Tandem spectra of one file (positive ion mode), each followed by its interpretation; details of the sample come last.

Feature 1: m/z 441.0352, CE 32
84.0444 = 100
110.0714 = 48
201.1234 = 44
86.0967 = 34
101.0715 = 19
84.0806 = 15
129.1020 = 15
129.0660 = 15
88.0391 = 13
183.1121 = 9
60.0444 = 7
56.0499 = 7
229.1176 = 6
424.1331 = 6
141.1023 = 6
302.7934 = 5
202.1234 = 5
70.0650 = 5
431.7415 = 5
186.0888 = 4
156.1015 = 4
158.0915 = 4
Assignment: Small ions: 141.1023 C7H13N2O+, 129.1020 C6H13N2O+, 129.0660 C5H9N2O2+, 110.0714 C5H8N3+, 101.0715 C4H9N2O+, 88.0391 C3H6NO2+, 86.0967 C5H12N+, 84.0806 C5H10N+, 84.0444 C4H6NO+, 70.0650 C4H8N+, 60.0444 C2H6NO+, 56.0499 C3H6N+. The spectrum may be mixed. Observed at 6.4 min.

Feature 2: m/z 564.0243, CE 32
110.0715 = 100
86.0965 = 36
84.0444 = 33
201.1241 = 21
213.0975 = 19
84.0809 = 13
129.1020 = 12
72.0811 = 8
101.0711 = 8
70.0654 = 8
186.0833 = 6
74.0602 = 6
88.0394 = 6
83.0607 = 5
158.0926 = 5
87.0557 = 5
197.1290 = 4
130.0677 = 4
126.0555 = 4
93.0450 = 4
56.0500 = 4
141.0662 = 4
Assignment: Small ions: 129.1020 C6H13N2O+, 110.0715 C5H8N3+, 101.0711 C4H9N2O+, 88.0394 C3H6NO2+, 86.0965 C5H12N+, 84.0809 C5H10N+, 84.0444 C4H6NO+, 83.0607 C4H7N2+, 74.0602 C3H8NO+, 72.0811 C4H10N+, 70.0654 C4H8N+. The spectrum may be mixed. Observed at 6.4 min.

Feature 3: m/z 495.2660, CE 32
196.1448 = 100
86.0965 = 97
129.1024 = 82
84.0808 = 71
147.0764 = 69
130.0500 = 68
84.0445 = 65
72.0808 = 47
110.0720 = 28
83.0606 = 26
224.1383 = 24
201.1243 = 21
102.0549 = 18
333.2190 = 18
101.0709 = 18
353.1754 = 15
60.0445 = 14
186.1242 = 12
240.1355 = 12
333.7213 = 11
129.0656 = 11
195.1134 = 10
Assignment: Small ions: 147.0764 C5H11N2O3+, 130.0500 C5H8NO3+, 129.1024 C6H13N2O+, 129.0656 C5H9N2O2+, 102.0549 C4H8NO2+, 101.0709 C4H9N2O+, 86.0965 C5H12N+, 84.0808 C5H10N+, 84.0445 C4H6NO+, 83.0606 C4H7N2+, 72.0808 C4H10N+, 60.0445 C2H6NO+. The spectrum may be mixed. Observed at 6.4 min.

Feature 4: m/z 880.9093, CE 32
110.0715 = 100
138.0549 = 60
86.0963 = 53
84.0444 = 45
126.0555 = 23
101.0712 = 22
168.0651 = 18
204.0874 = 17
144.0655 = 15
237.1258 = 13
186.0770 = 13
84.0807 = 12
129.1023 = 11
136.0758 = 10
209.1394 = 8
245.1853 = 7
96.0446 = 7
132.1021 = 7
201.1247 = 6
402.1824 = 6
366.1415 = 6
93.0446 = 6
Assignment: Small ions: 144.0655 C6H10NO3+, 138.0549 C7H8NO2+, 136.0758 C8H10NO+, 132.1021 C6H14NO2+, 129.1023 C6H13N2O+, 126.0555 C6H8NO2+, 110.0715 C5H8N3+, 101.0712 C4H9N2O+, 96.0446 C5H6NO+, 93.0446 C5H5N2+, 86.0963 C5H12N+, 84.0807 C5H10N+, 84.0444 C4H6NO+. The spectrum may be mixed. Observed at 6.4 min.

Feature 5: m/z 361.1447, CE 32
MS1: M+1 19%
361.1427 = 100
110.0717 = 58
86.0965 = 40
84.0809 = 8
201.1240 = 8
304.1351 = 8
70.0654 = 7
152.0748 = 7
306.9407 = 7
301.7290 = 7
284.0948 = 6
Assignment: Small ions: 110.0717 C5H8N3+, 86.0965 C5H12N+, 84.0809 C5H10N+, 70.0654 C4H8N+. Observed at 6.5 min.

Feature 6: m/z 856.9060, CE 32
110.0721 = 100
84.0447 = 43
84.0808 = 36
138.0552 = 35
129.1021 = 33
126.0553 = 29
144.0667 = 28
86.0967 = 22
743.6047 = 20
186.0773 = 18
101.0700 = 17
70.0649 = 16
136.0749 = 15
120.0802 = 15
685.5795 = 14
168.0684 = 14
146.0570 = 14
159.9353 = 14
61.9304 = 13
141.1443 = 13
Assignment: Small ions: 138.0552 C7H8NO2+, 129.1021 C6H13N2O+, 126.0553 C6H8NO2+, 86.0967 C5H12N+, 84.0808 C5H10N+, 84.0447 C4H6NO+, 70.0649 C4H8N+. The spectrum may be mixed. Observed at 6.5 min.

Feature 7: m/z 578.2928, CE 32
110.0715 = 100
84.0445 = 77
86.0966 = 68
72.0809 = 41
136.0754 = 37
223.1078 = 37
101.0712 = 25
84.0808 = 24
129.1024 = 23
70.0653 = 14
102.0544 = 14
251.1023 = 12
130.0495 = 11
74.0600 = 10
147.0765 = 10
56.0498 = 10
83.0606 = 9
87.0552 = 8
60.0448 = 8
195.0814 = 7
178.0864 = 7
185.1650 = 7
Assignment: Formula candidates: C25H44N3O12+ (score 0.36, explains 93%). Small ions: 147.0765 C5H11N2O3+, 136.0754 C8H10NO+, 130.0495 C5H8NO3+, 129.1024 C6H13N2O+, 110.0715 C5H8N3+, 101.0712 C4H9N2O+, 87.0552 C3H7N2O+, 86.0966 C5H12N+, 84.0808 C5H10N+, 84.0445 C4H6NO+, 83.0606 C4H7N2+, 74.0600 C3H8NO+, 72.0809 C4H10N+, 70.0653 C4H8N+, 60.0448 C2H6NO+, 56.0498 C3H6N+. Observed at 6.5 min.

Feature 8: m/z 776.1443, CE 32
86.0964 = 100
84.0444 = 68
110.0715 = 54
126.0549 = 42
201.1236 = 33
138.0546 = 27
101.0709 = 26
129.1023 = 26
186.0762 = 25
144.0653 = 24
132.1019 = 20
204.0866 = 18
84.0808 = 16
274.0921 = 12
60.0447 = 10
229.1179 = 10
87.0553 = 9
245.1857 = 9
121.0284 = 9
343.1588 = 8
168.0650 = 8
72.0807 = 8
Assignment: Likely multiply charged ion. Another ion of the same compound would help confirm this. (p = 0.90) The spectrum may be mixed. Observed at 6.5 min.

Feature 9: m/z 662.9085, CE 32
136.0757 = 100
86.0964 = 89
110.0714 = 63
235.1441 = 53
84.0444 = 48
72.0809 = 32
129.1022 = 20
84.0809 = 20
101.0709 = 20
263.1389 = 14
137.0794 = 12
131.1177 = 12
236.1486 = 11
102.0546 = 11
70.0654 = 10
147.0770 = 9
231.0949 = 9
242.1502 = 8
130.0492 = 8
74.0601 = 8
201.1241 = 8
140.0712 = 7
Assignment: Small ions: 147.0770 C5H11N2O3+, 140.0712 C7H10NO2+, 136.0757 C8H10NO+, 131.1177 C6H15N2O+, 129.1022 C6H13N2O+, 110.0714 C5H8N3+, 102.0546 C4H8NO2+, 101.0709 C4H9N2O+, 86.0964 C5H12N+, 84.0809 C5H10N+, 84.0444 C4H6NO+, 74.0601 C3H8NO+, 72.0809 C4H10N+, 70.0654 C4H8N+. The spectrum may be mixed. Observed at 6.5 min.

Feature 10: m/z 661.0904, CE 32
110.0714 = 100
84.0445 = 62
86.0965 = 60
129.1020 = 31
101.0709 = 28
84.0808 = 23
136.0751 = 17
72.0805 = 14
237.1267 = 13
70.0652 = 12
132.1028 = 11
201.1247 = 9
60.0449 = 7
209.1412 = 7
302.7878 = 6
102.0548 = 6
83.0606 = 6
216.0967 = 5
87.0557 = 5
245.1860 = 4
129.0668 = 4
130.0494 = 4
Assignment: Small ions: 129.1020 C6H13N2O+, 110.0714 C5H8N3+, 102.0548 C4H8NO2+, 101.0709 C4H9N2O+, 86.0965 C5H12N+, 84.0808 C5H10N+, 84.0445 C4H6NO+, 83.0606 C4H7N2+, 72.0805 C4H10N+, 70.0652 C4H8N+, 60.0449 C2H6NO+. The spectrum may be mixed. Observed at 6.6 min.

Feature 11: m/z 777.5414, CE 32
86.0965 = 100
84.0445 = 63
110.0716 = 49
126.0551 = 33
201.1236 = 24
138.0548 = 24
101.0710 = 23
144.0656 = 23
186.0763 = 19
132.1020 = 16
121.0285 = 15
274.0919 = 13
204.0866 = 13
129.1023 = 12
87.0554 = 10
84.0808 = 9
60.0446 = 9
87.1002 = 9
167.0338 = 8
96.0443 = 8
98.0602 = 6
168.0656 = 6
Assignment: Small ions: 168.0656 C8H10NO3+, 144.0656 C6H10NO3+, 138.0548 C7H8NO2+, 132.1020 C6H14NO2+, 129.1023 C6H13N2O+, 126.0551 C6H8NO2+, 110.0716 C5H8N3+, 101.0710 C4H9N2O+, 98.0602 C5H8NO+, 96.0443 C5H6NO+, 87.0554 C3H7N2O+, 86.0965 C5H12N+, 84.0808 C5H10N+, 84.0445 C4H6NO+, 60.0446 C2H6NO+. The spectrum may be mixed. Observed at 6.6 min.

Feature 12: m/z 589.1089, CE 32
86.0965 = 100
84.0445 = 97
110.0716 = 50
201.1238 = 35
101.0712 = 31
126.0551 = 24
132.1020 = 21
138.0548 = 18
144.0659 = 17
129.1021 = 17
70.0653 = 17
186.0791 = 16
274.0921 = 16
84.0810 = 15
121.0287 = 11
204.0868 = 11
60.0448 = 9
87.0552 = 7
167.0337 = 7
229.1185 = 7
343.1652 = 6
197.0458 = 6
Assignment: Small ions: 144.0659 C6H10NO3+, 138.0548 C7H8NO2+, 132.1020 C6H14NO2+, 129.1021 C6H13N2O+, 126.0551 C6H8NO2+, 110.0716 C5H8N3+, 101.0712 C4H9N2O+, 87.0552 C3H7N2O+, 86.0965 C5H12N+, 84.0810 C5H10N+, 84.0445 C4H6NO+, 70.0653 C4H8N+, 60.0448 C2H6NO+. The spectrum may be mixed. Observed at 6.6 min.

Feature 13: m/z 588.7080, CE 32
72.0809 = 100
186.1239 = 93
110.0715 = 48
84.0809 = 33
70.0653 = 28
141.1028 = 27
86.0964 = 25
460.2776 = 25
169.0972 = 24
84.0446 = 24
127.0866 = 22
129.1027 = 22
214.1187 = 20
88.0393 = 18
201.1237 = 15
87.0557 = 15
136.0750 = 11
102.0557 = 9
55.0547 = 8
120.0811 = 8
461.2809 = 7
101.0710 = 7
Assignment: Small ions: 169.0972 C8H13N2O2+, 141.1028 C7H13N2O+, 129.1027 C6H13N2O+, 127.0866 C6H11N2O+, 120.0811 C8H10N+, 110.0715 C5H8N3+, 101.0710 C4H9N2O+, 88.0393 C3H6NO2+, 87.0557 C3H7N2O+, 86.0964 C5H12N+, 84.0809 C5H10N+, 84.0446 C4H6NO+, 72.0809 C4H10N+, 70.0653 C4H8N+, 55.0547 C4H7+. The spectrum may be mixed. Observed at 6.7 min.

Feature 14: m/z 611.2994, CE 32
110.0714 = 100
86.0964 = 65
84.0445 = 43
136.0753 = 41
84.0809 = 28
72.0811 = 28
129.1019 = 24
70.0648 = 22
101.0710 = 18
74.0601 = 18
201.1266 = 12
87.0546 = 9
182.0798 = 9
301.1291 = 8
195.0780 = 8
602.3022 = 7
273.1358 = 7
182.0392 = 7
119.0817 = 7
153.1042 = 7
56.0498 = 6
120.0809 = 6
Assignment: Small ions: 129.1019 C6H13N2O+, 120.0809 C8H10N+, 119.0817 C4H11N2O2+, 110.0714 C5H8N3+, 101.0710 C4H9N2O+, 86.0964 C5H12N+, 84.0809 C5H10N+, 84.0445 C4H6NO+, 74.0601 C3H8NO+, 72.0811 C4H10N+, 70.0648 C4H8N+, 56.0498 C3H6N+. The spectrum may be mixed. Observed at 6.7 min.

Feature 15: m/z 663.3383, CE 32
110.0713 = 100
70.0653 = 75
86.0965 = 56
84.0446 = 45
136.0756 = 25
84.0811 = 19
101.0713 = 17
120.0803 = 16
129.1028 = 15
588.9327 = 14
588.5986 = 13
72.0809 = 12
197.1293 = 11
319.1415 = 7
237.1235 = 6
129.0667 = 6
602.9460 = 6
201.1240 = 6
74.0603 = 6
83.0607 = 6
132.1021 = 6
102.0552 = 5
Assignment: Tentative composition C28H49N6O12+. What was isolated is the M+2 isotope of that ion. (p = 0.55) The spectrum may be mixed. Observed at 6.7 min.

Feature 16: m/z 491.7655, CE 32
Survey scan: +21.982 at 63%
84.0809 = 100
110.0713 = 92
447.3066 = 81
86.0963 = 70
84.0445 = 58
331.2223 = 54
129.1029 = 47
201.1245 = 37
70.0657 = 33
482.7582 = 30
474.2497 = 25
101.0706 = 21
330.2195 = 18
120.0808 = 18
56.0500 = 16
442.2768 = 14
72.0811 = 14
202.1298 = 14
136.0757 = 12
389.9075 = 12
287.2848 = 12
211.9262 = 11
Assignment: Small ions: 136.0757 C8H10NO+, 120.0808 C8H10N+, 110.0713 C5H8N3+, 101.0706 C4H9N2O+, 86.0963 C5H12N+, 84.0809 C5H10N+, 84.0445 C4H6NO+, 72.0811 C4H10N+, 70.0657 C4H8N+, 56.0500 C3H6N+. Observed at 6.7 min.

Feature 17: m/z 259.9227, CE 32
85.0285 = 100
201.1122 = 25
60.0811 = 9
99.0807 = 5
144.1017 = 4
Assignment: Unknown. The spectrum may be mixed. Observed at 6.7 min.

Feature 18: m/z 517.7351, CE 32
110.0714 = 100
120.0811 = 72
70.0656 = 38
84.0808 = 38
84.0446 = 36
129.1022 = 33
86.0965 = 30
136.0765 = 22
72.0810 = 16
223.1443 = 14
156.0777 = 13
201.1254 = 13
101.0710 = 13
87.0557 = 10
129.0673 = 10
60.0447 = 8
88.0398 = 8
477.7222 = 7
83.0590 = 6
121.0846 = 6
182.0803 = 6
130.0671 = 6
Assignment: Small ions: 129.1022 C6H13N2O+, 120.0811 C8H10N+, 110.0714 C5H8N3+, 101.0710 C4H9N2O+, 88.0398 C3H6NO2+, 87.0557 C3H7N2O+, 86.0965 C5H12N+, 84.0808 C5H10N+, 84.0446 C4H6NO+, 72.0810 C4H10N+, 70.0656 C4H8N+, 60.0447 C2H6NO+. The spectrum may be mixed. Observed at 6.7 min.

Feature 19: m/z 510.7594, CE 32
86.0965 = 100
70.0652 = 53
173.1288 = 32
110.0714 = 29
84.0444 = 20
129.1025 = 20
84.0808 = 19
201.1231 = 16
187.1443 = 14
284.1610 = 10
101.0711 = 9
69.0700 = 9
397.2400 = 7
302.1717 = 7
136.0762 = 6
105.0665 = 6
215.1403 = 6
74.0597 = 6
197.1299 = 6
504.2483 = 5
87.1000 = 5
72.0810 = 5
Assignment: Small ions: 173.1288 C8H17N2O2+, 136.0762 C8H10NO+, 129.1025 C6H13N2O+, 110.0714 C5H8N3+, 101.0711 C4H9N2O+, 86.0965 C5H12N+, 84.0808 C5H10N+, 84.0444 C4H6NO+, 74.0597 C3H8NO+, 70.0652 C4H8N+, 69.0700 C5H9+. The spectrum may be mixed. Observed at 6.8 min.

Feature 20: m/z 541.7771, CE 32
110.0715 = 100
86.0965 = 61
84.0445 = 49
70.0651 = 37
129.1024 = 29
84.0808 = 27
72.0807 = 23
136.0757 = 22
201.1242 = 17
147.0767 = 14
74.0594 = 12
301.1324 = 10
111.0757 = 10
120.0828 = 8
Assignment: Small ions: 147.0767 C5H11N2O3+, 136.0757 C8H10NO+, 129.1024 C6H13N2O+, 110.0715 C5H8N3+, 86.0965 C5H12N+, 84.0808 C5H10N+, 84.0445 C4H6NO+, 72.0807 C4H10N+, 70.0651 C4H8N+. Observed at 6.8 min.

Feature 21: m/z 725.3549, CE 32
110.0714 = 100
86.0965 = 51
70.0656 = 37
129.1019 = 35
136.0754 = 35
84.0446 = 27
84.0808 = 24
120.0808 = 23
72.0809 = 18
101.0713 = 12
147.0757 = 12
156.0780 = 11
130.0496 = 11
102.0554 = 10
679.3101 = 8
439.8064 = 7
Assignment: Formula candidates: C41H49N4O8+ (score 0.12, explains 88%). Small ions: 136.0754 C8H10NO+, 130.0496 C5H8NO3+, 120.0808 C8H10N+, 110.0714 C5H8N3+, 102.0554 C4H8NO2+, 101.0713 C4H9N2O+, 86.0965 C5H12N+, 84.0808 C5H10N+, 84.0446 C4H6NO+, 72.0809 C4H10N+, 70.0656 C4H8N+. The spectrum may be mixed. Observed at 6.9 min.

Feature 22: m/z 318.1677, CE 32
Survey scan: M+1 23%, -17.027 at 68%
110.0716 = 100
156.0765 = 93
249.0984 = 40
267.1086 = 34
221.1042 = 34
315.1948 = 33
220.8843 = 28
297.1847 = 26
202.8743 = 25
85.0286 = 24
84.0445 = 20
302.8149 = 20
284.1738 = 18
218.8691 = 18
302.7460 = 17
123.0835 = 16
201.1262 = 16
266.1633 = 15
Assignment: Small ions: 156.0765 C6H10N3O2+, 110.0716 C5H8N3+, 85.0286 C4H5O2+, 84.0445 C4H6NO+. Observed at 6.9 min.

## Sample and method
Acquired on: Thermo Q Exactive HF-X Orbitrap
Study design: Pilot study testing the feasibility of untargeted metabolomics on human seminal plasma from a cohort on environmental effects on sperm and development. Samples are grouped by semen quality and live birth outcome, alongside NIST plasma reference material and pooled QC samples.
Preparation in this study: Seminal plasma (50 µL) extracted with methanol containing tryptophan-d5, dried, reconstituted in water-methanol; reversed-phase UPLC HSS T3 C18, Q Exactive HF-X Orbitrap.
Run type: pooled QC
Sample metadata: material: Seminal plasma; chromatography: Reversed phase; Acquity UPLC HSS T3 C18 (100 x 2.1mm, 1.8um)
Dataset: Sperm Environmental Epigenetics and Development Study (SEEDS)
